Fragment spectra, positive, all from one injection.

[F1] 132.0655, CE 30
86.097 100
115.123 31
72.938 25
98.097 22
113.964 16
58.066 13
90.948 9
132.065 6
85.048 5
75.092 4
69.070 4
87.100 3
Ion formula C5H10NO3+; adduct and structure open. This ion alone may not settle the call. Much of the strong signal is not assigned to this ion. The spectrum may be mixed. RT = 1.1 min

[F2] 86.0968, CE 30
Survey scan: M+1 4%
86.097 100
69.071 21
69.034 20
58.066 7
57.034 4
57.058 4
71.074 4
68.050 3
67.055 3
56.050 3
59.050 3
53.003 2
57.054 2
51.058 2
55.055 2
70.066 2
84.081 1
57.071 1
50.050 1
Precursor loses NH3 to 69.071, C2H4 to 58.066. By mass alone: 84.081 C5H10N+, 70.066 C4H8N+, 69.071 C5H9+, 56.050 C3H6N+. No formula scored well. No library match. RT = 1.1 min

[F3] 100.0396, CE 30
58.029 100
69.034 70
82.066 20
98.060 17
Best ion formula, uncertain: C4H6NO2+. The spectrum may be mixed. RT = 1.1 min

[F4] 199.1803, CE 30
69.071 100 C5H9+
111.117 83 C8H15+ loss of C3H8N2O
146.961 38
74.097 31 C4H12N+
128.951 23
100.076 18 C5H10NO+ loss of C6H13N
199.180 14 C11H23N2O+ (precursor)
153.956 14
176.972 11
158.961 11
55.055 8 C4H7+
71.050 8 C4H7O+
154.042 8
135.945 7
88.969 5
125.961 5
83.086 5 C6H11+
112.120 5
169.977 4
55.935 4
181.098 3
163.086 3
C11H23N2O+; most likely C11H22N2O as [M+H]+. No structure assigned. The spectrum may be mixed. RT = 1.1 min

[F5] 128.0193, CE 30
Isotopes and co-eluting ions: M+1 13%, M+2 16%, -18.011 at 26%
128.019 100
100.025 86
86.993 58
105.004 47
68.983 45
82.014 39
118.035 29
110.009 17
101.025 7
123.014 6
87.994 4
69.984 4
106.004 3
Reads as magnesium adduct ion (MgC3H6NO3+). RT = 1.2 min

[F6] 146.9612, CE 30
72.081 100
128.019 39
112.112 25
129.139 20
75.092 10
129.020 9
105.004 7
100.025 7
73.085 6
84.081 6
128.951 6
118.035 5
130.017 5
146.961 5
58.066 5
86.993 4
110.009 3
No formula scored well. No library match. The spectrum may be mixed. RT = 1.1 min

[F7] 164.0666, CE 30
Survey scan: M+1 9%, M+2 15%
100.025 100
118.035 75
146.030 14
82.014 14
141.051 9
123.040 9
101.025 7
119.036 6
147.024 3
Reads as magnesium adduct ion (MgC6H10N3O+). RT = 1.2 min

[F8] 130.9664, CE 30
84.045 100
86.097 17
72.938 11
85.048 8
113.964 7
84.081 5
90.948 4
No formula scored well. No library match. The spectrum may be mixed. RT = 1.1 min

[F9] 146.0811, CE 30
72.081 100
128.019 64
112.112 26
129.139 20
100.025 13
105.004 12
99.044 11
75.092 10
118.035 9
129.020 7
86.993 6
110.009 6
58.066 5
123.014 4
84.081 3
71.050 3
Best ion formula, uncertain: C6H12NO3+. The spectrum may be mixed. RT = 1.1 min

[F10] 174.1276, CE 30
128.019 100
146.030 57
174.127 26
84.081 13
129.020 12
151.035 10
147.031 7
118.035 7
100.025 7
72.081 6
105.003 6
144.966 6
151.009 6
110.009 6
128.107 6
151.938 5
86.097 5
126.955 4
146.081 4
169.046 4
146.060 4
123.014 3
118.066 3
Best ion formula, uncertain: C12H16N+. The call may need more than this one scan. Much of the strong signal is not assigned to this ion. The spectrum may be mixed. RT = 1.1 min

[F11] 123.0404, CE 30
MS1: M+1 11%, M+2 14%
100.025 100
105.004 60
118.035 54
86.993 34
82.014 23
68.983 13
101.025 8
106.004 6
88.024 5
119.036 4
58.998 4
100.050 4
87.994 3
Reads as magnesium adduct ion (MgC4H7N2O+). RT = 1.2 min

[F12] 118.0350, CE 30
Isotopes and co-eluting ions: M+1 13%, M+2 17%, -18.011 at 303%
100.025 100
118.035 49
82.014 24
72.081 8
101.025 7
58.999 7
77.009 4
Reads as magnesium adduct ion (MgC2H8NO3+). RT = 1.2 min

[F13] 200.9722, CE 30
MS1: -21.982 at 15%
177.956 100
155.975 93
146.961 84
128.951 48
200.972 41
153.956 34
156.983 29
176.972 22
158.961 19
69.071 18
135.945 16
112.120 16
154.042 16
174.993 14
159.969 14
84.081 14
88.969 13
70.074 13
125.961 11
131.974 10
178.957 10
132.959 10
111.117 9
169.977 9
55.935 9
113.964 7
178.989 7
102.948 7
Reads as inorganic or metal-containing ion. RT = 1.1 min

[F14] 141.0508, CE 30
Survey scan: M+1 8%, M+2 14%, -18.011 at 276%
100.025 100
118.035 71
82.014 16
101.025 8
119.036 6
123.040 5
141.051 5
Reads as magnesium adduct ion (MgC4H9N2O2+). RT = 1.2 min

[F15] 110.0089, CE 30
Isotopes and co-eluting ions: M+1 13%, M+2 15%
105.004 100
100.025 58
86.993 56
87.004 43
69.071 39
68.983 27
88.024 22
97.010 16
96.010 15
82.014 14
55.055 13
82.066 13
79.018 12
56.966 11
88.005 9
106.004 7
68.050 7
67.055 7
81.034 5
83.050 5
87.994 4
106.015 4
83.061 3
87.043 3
Reads as magnesium adduct ion (MgC3H4NO2+). RT = 1.2 min

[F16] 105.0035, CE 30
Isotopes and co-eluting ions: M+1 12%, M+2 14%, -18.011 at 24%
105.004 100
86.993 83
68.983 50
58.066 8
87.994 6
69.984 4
Precursor loses H2O to 86.993, 2 H2O to 68.983. No formula scored well. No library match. RT = 1.2 min

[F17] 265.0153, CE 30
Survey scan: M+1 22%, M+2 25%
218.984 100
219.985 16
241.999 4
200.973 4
Reads as inorganic or metal-containing ion. RT = 1.2 min

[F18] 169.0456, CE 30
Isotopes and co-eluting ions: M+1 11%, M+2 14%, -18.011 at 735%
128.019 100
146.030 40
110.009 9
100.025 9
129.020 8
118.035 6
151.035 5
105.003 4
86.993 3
Reads as magnesium adduct ion (MgC5H9N2O3+). RT = 1.2 min

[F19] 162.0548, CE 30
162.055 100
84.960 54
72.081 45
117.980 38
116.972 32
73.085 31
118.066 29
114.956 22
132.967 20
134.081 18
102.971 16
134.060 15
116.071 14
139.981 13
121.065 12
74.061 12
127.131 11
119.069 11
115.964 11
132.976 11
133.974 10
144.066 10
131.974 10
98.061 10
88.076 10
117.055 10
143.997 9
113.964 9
Best ion formula, uncertain: C9H8NO2+. Much of the strong signal is not assigned to this ion. The spectrum may be mixed. RT = 1.1 min

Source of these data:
Species: Mus musculus
Acquired on: Thermo Q Exactive Orbitrap
Time: day 21 after surgery
Material: kidney
Method: positive mode
Treatment: sham surgery
Strain: C57BL/6
Title: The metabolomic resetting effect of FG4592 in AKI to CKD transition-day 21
